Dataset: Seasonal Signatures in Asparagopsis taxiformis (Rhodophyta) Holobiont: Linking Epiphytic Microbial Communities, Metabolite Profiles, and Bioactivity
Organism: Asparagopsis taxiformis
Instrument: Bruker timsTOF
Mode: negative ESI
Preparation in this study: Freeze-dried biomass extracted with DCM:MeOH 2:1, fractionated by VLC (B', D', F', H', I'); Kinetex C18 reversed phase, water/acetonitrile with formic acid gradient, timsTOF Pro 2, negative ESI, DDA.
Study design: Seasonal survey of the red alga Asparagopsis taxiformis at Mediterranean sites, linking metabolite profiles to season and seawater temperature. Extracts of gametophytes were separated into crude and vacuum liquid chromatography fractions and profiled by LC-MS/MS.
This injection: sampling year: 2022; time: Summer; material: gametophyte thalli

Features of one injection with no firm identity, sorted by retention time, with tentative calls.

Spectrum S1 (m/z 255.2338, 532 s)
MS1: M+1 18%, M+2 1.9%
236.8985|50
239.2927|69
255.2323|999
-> Ion formula C16H31O2-; adduct and structure open. This scan alone may not settle the call.

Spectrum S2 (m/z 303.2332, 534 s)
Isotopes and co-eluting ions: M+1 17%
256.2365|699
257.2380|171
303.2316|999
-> Best ion formula, uncertain: C20H31O2-. This scan alone may not settle the call.

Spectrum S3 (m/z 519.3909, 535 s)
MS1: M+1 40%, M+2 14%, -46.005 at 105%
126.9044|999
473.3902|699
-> Ion formula C28H55O8-; adduct and structure open. This scan alone may not settle the call. Some main peaks are unassigned, so the spectrum may be mixed.

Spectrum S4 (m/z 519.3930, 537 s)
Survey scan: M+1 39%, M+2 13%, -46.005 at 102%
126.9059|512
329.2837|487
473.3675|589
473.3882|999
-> Best ion formula, uncertain: C28H55O8-. This scan alone may not settle the call. Some main peaks are unassigned, so the spectrum may be mixed.

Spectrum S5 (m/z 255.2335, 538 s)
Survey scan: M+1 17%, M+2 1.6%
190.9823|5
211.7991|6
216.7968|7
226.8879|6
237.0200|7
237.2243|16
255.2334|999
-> Best ion formula, uncertain: C16H31O2-.

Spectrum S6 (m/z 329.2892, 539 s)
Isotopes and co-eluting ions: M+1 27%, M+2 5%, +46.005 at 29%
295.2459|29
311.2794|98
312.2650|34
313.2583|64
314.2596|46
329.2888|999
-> Best ion formula, uncertain: C20H41OS-. This scan alone may not settle the call.

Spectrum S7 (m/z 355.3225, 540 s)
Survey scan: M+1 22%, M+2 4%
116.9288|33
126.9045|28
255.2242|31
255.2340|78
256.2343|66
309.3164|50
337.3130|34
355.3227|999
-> Ion formula C22H43O3-; adduct and structure open. This scan alone may not settle the call.

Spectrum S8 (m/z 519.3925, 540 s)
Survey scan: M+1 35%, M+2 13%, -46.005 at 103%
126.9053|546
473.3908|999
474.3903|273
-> Ion formula C28H55O8-; adduct and structure open. This scan alone may not settle the call.
